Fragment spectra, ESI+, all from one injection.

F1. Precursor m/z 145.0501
145.0495 | 10000 = C6H9O4+ precursor / 127.0383 | 2362 = C6H7O3+ / 99.0453 | 2090 = C5H7O2+ / 85.0301 | 326 / 101.0252 | 203 / 130.0500 | 192 / 121.9645 | 187 / 133.0175 | 182 / 141.0360 | 166 / 119.0832 | 160 / 142.0223 | 160 / 84.0826 | 155 / 102.9695 | 150 / 84.0432 | 144
Annotation: Composition C6H9O4+; not identified further. A better scan would help confirm this. Estimated probability 0.97. It comes off at 23 s.

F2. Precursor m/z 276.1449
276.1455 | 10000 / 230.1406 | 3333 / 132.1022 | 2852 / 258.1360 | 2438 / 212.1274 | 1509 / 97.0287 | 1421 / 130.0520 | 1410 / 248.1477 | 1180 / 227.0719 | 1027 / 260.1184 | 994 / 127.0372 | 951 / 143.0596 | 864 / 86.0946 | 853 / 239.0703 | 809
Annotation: Tentative composition C12H22NO6+. It comes off at 24 s.

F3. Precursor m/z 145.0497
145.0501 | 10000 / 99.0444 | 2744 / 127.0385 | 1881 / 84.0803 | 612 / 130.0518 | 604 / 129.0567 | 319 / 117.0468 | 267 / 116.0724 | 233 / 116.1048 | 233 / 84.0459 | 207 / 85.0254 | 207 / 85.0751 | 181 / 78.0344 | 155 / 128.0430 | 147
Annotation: Neutral losses: H2O to 127.0385, CH2O2 to 99.0444. By mass alone: 78.0344 C5H4N+. It comes off at 25 s.

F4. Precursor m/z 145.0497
145.0498 | 10000 = C6H9O4+ precursor / 127.0396 | 3142 = C6H7O3+ / 99.0437 | 2192 = C5H7O2+ / 97.0277 | 485 = C5H5O2+ / 81.0330 | 454 = C5H5O+ / 100.0740 | 333 / 86.0597 | 273 / 142.0178 | 273 / 102.0535 | 263 / 133.0346 | 253 / 98.0623 | 242 / 100.0368 | 242 / 128.0448 | 222 / 130.0515 | 222
Annotation: Composition C6H9O4+; not identified further. A better scan would help confirm this. Estimated probability 0.97. It comes off at 27 s.

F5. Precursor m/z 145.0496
145.0502 | 10000 = C6H9O4+ precursor / 99.0430 | 3499 = C5H7O2+ / 127.0398 | 2656 = C6H7O3+ / 119.0499 | 508 / 136.9901 | 404 / 109.0263 | 393 / 84.9595 | 323 / 122.0174 | 266 / 131.9609 | 266 / 100.0425 | 254 / 128.0190 | 231 / 85.0296 | 219 = C4H5O2+ / 81.0347 | 196 = C5H5O+ / 104.0710 | 162
Annotation: Composition C6H9O4+; not identified further. A better scan would help confirm this. Estimated probability 0.98. It comes off at 28 s.

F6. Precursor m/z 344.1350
326.1219 | 10000 = C15H20NO7+ / 344.1358 | 3022 = C15H22NO8+ precursor / 280.1170 | 2617 = C14H18NO5+ / 308.1143 | 2328 = C15H18NO6+ / 182.0815 | 1887 = C9H12NO3+ / 327.1285 | 1447 / 165.0553 | 1111 = C9H9O3+ / 194.0818 | 994 = C10H12NO3+ / 148.0767 | 947 = C9H10NO+ / 136.0764 | 882 = C8H10NO+ / 123.0450 | 741 = C7H7O2+ / 298.1280 | 482 = C14H20NO6+ / 166.0867 | 429 = C9H12NO2+ / 127.0345 | 417
Annotation: [M+H]+ of C15H21NO8; probably N-Fructosyl tyrosine, O=C(O)C(Cc1ccc(O)cc1)NCC1(O)OC(CO)C(O)C1O or a near isomer. Class: Carboxylic acids and derivatives. Estimated probability 0.80. It comes off at 28 s.
Possible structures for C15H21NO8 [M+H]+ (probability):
  0.18 N-(1-deoxy-fructopyranos-1-yl)-tyrosine betaine, O=C(O)C(Cc1ccc(O)cc1)NCC1(O)OCC(O)C(O)C1O
  0.17 N-Fructosyl tyrosine, O=C(O)C(Cc1ccc(O)cc1)NCC1(O)OC(CO)C(O)C1O
  0.03 O=C(O)C(Cc1ccc(O)cc1)NCC(=O)C(O)C(O)C(O)CO
  0.62 none of these

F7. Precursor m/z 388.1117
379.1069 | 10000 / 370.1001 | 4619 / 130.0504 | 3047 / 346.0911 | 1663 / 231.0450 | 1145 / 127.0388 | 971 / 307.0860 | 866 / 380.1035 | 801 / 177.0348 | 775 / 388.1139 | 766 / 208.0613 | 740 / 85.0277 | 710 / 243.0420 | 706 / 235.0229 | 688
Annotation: Neutral losses: H2O to 370.1001. By mass alone: 130.0504 C5H8NO3+. It comes off at 29 s.

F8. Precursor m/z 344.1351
326.1229 | 10000 = C15H20NO7+ / 280.1188 | 2678 = C14H18NO5+ / 344.1364 | 2678 = C15H22NO8+ precursor / 308.1122 | 2559 = C15H18NO6+ / 148.0760 | 2393 = C9H10NO+ / 194.0832 | 1847 = C10H12NO3+ / 327.1273 | 1754 / 165.0550 | 1156 = C9H9O3+ / 262.1048 | 724 / 183.0826 | 638 / 161.0708 | 558 / 342.1286 | 525 / 178.0864 | 505 = C10H12NO2+ / 136.0775 | 472
Annotation: C15H22NO8+; most likely C15H21NO8 as [M+H]+. No structure assigned. Estimated probability 0.79. It comes off at 29 s.
Possible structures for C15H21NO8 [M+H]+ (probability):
  0.14 N-(1-deoxy-fructopyranos-1-yl)-tyrosine betaine, O=C(O)C(Cc1ccc(O)cc1)NCC1(O)OCC(O)C(O)C1O
  0.12 N-Fructosyl tyrosine, O=C(O)C(Cc1ccc(O)cc1)NCC1(O)OC(CO)C(O)C1O
  0.74 none of these

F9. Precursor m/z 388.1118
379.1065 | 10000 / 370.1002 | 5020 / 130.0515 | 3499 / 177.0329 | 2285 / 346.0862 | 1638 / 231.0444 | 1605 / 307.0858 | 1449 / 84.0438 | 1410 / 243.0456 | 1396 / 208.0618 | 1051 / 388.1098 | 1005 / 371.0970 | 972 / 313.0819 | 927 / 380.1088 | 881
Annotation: Neutral losses: H2O to 370.1002. It comes off at 30 s.

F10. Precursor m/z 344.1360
326.1252 | 10000 = C15H20NO7+ / 308.1162 | 4138 / 344.1376 | 3499 = C15H22NO8+ precursor / 280.1192 | 2522 = C14H18NO5+ / 327.1228 | 2236 / 123.0425 | 1251 / 194.0791 | 1025 / 148.0760 | 946 = C9H10NO+ / 165.0549 | 936 = C9H9O3+ / 136.0782 | 867 / 182.0800 | 788 / 342.1370 | 650 / 178.0903 | 640 / 119.0471 | 502
Annotation: Tentatively N-(1-deoxy-fructopyranos-1-yl)-tyrosine betaine, O=C(O)C(Cc1ccc(O)cc1)NCC1(O)OCC(O)C(O)C1O or a related isomer (C15H21NO8, [M+H]+). Class: Carboxylic acids and derivatives. Estimated probability 0.50. It comes off at 30 s.
Possible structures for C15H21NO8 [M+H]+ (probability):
  0.24 N-(1-deoxy-fructopyranos-1-yl)-tyrosine betaine, O=C(O)C(Cc1ccc(O)cc1)NCC1(O)OCC(O)C(O)C1O
  0.17 N-Fructosyl tyrosine, O=C(O)C(Cc1ccc(O)cc1)NCC1(O)OC(CO)C(O)C1O
  0.59 none of these

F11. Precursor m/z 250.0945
136.0625 | 10000 = C5H6N5+ / 250.0943 | 5776 = C10H12N5O3+ precursor / 137.0615 | 769 / 214.1403 | 580 / 211.0018 | 544 / 207.0069 | 402 / 115.0777 | 379 / 151.0827 | 355 / 231.1467 | 355 / 164.9917 | 343 / 86.0977 | 331 / 205.1011 | 331 / 94.0615 | 308 / 160.0278 | 308
Annotation: C10H12N5O3+; most likely C10H11N5O3 as [M+H]+. No structure assigned. A better scan would help confirm this. Estimated probability 0.73. It comes off at 30 s.

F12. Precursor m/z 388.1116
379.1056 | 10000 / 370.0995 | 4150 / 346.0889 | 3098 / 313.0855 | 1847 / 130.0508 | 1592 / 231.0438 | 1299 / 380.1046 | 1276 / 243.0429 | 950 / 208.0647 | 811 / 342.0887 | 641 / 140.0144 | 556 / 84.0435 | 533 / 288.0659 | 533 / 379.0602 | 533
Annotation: Neutral losses: H2O to 370.0995. By mass alone: 130.0508 C5H8NO3+. It comes off at 31 s.

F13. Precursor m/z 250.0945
136.0628 | 10000 = C5H6N5+ / 250.0952 | 5859 = C10H12N5O3+ precursor / 137.0649 | 1997 / 97.0637 | 459 / 234.0910 | 445 / 192.0642 | 405 / 119.0360 | 391 / 227.1238 | 391 / 232.1623 | 391 / 233.1190 | 378 / 167.0829 | 364 / 207.0211 | 324 / 132.0994 | 310 / 240.0554 | 310
Annotation: C10H12N5O3+; most likely C10H11N5O3 as [M+H]+. No structure assigned. A better scan would help confirm this. Estimated probability 0.74. It comes off at 31 s.

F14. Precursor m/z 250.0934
136.0610 | 10000 = C5H6N5+ / 250.0935 | 7983 = C10H12N5O3+ precursor / 232.1475 | 1196 / 137.0610 | 1140 / 233.1604 | 1047 / 95.0883 | 617 / 182.0306 | 598 = C5H4N5O3+ / 232.0578 | 580 / 188.0824 | 542 / 215.0164 | 542 / 231.1369 | 486 / 194.1010 | 449 / 120.0529 | 430 / 206.0961 | 430
Annotation: C10H12N5O3+; most likely C10H11N5O3 as [M+H]+. No structure assigned. A better scan would help confirm this. Estimated probability 0.75. It comes off at 32 s.

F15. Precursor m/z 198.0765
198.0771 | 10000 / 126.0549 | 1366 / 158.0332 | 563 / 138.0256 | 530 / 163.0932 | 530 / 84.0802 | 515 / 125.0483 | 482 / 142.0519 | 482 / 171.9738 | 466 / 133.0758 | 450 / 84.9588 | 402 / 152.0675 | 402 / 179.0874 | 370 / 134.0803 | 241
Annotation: C9H12NO4+; most likely C9H11NO4 as [M+H]+. No structure assigned. It comes off at 34 s.

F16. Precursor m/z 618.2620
276.1454 | 10000 = C12H22NO6+ / 600.2518 | 5918 = C24H42NO16+ / 618.2610 | 5503 = C24H44NO17+ precursor / 258.1349 | 4187 = C12H20NO5+ / 230.1379 | 2917 = C11H20NO4+ / 438.1950 | 2135 = C18H32NO11+ / 210.1153 | 1957 / 137.0460 | 1477 = C4H9O5+ / 259.1431 | 1185 / 540.0099 | 1072 / 277.1503 | 1025 / 601.2500 | 912 / 144.1008 | 828 / 164.1082 | 790 = C10H14NO+
Annotation: C24H44NO17+; most likely C24H43NO17 as [M+H]+. No structure assigned. Estimated probability 0.83. It comes off at 35 s.

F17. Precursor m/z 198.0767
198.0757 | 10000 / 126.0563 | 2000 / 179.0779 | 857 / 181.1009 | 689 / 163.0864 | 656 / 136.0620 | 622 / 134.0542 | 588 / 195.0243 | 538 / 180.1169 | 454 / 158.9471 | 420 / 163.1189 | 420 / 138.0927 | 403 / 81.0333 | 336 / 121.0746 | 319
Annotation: C9H12NO4+; most likely C9H11NO4 as [M+H]+. No structure assigned. It comes off at 35 s.

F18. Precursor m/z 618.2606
276.1453 | 10000 = C12H22NO6+ / 600.2512 | 6904 = C24H42NO16+ / 618.2634 | 6294 = C24H44NO17+ precursor / 230.1368 | 3147 / 438.1923 | 2305 / 601.2552 | 1893 / 277.1494 | 1858 / 258.1337 | 1621 = C12H20NO5+ / 137.0476 | 1533 / 127.0380 | 1350 = C6H7O3+ / 558.0205 | 1069 / 212.1296 | 903 = C11H18NO3+ / 85.0281 | 885 = C4H5O2+ / 413.9852 | 859
Annotation: C24H44NO17+; most likely C24H43NO17 as [M+H]+. No structure assigned. Estimated probability 0.82. It comes off at 36 s.

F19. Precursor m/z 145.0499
145.0498 | 10000 = C6H9O4+ precursor / 99.0440 | 2457 = C5H7O2+ / 127.0398 | 1622 = C6H7O3+ / 81.0340 | 305 = C5H5O+ / 84.9593 | 216 / 76.0379 | 154 / 84.0439 | 139 / 98.0595 | 133 / 128.0470 | 121 / 113.0303 | 110 / 121.9352 | 101 / 104.0754 | 89 / 126.0360 | 86 / 130.0667 | 86
Annotation: Composition C6H9O4+; not identified further. A better scan would help confirm this. Estimated probability 0.94. It comes off at 37 s.

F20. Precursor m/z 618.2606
276.1442 | 10000 = C12H22NO6+ / 600.2483 | 6562 = C24H42NO16+ / 618.2614 | 5674 = C24H44NO17+ precursor / 258.1365 | 2615 / 438.1972 | 2507 = C18H32NO11+ / 601.2520 | 1936 / 230.1427 | 1298 / 277.1489 | 1064 / 210.1171 | 970 / 540.0109 | 830 / 127.0386 | 753 = C6H7O3+ / 137.0461 | 711 = C4H9O5+ / 145.0507 | 597 = C6H9O4+ / 132.1051 | 587
Annotation: C24H44NO17+; most likely C24H43NO17 as [M+H]+. No structure assigned. Estimated probability 0.85. It comes off at 37 s.

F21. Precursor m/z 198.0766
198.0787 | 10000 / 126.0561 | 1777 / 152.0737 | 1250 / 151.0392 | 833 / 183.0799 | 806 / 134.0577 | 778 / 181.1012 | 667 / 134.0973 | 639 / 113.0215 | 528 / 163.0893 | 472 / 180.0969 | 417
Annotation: By mass alone: 126.0561 C6H8NO2+. It comes off at 37 s.

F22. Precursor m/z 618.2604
276.1446 | 10000 = C12H22NO6+ / 600.2526 | 6411 = C24H42NO16+ / 618.2625 | 4707 = C24H44NO17+ precursor / 438.1947 | 2659 = C18H32NO11+ / 258.1332 | 2288 = C12H20NO5+ / 230.1389 | 2128 = C11H20NO4+ / 601.2559 | 1744 / 277.1476 | 1621 / 210.1132 | 845 = C11H16NO3+ / 212.1275 | 804 = C11H18NO3+ / 420.1863 | 690 = C18H30NO10+ / 439.1969 | 630 / 582.2432 | 530 = C24H40NO15+ / 602.2503 | 525
Annotation: C24H44NO17+; most likely C24H43NO17 as [M+H]+. No structure assigned. Estimated probability 0.86. It comes off at 38 s.

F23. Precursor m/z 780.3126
276.1455 | 10000 = C12H22NO6+ / 780.3188 | 8447 = C30H54NO22+ precursor / 762.3029 | 4553 = C30H52NO21+ / 438.1913 | 4167 / 230.1401 | 2791 = C11H20NO4+ / 258.1329 | 2229 = C12H20NO5+ / 277.1471 | 2112 / 763.3041 | 1821 / 127.0353 | 1647 / 693.9948 | 1647 / 420.1836 | 1299 = C25H26NO5+ / 777.2330 | 950 / 137.0453 | 892 = C4H9O5+ / 235.0820 | 872 = C9H15O7+
Annotation: C30H54NO22+; most likely C30H53NO22 as [M+H]+. No structure assigned. Class: Organooxygen compounds. Estimated probability 0.82. It comes off at 38 s.

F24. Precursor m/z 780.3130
276.1459 | 10000 = C12H22NO6+ / 780.3160 | 6309 = C30H54NO22+ precursor / 438.1963 | 3943 = C18H32NO11+ / 230.1432 | 2106 / 762.3107 | 1797 = C30H52NO21+ / 277.1457 | 1545 = C16H21O4+ / 258.1306 | 1053 / 212.1341 | 976 / 210.1140 | 782 = C11H16NO3+ / 600.2552 | 715 = C24H42NO16+ / 744.2794 | 589 / 763.3154 | 589 / 439.1981 | 444 / 558.1519 | 444 = C16H32NO20+
Annotation: C30H54NO22+; most likely C30H53NO22 as [M+H]+. No structure assigned. Class: Organooxygen compounds. Estimated probability 0.85. It comes off at 39 s.

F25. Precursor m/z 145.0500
145.0500 | 10000 = C6H9O4+ precursor / 99.0432 | 1675 = C5H7O2+ / 127.0388 | 1367 = C6H7O3+ / 113.0292 | 268 / 126.0373 | 186 / 100.0487 | 164 / 85.0283 | 161 = C4H5O2+ / 84.9587 | 147 / 128.0427 | 133 / 119.0150 | 124 / 109.0287 | 119 = C6H5O2+ / 114.0309 | 116 / 97.9911 | 99 / 130.0403 | 96
Annotation: Composition C6H9O4+; not identified further. A better scan would help confirm this. Estimated probability 0.97. It comes off at 40 s.

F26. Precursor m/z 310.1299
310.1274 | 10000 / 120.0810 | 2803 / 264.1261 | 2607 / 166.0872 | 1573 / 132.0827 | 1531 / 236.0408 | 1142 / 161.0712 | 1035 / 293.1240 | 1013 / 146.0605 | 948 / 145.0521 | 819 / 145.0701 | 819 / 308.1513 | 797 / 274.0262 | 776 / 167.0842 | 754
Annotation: Composition C15H20NO6+; not identified further. A better scan would help confirm this. It comes off at 40 s.

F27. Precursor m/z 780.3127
276.1458 | 10000 = C12H22NO6+ / 780.3110 | 5171 = C30H54NO22+ precursor / 230.1410 | 4321 = C11H20NO4+ / 438.2016 | 2059 = C18H32NO11+ / 258.1311 | 1893 / 277.1487 | 1829 / 762.3063 | 1708 = C30H52NO21+ / 144.1017 | 1201 = C7H14NO2+ / 132.1034 | 1034 = C6H14NO2+ / 600.2500 | 923 = C24H42NO16+ / 763.3093 | 868 / 145.0498 | 850 = C6H9O4+ / 778.0930 | 683 / 439.1979 | 656
Annotation: C30H54NO22+; most likely C30H53NO22 as [M+H]+. No structure assigned. Class: Organooxygen compounds. Estimated probability 0.84. It comes off at 40 s.

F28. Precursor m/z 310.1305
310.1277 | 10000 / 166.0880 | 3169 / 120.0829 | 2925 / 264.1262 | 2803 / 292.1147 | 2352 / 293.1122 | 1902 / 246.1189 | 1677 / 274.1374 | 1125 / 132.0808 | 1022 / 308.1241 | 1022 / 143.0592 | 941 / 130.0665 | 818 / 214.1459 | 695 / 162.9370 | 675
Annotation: Tentative composition C15H20NO6+. It comes off at 41 s.

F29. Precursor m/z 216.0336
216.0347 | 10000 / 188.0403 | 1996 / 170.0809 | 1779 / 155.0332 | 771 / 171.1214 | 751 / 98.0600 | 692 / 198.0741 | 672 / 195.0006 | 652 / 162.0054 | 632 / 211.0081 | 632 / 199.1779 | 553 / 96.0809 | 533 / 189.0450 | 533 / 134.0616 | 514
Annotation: Tentative composition C8H10NO4S+. A better scan would help confirm this. It comes off at 42 s.

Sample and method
Organism or sample type: Mus musculus
MS platform: maXis
Study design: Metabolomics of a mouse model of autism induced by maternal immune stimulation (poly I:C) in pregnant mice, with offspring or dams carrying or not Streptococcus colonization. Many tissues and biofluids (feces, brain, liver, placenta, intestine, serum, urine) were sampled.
Sample metadata: treatment: poly I:C, no Streptococcus; material: liver
Study: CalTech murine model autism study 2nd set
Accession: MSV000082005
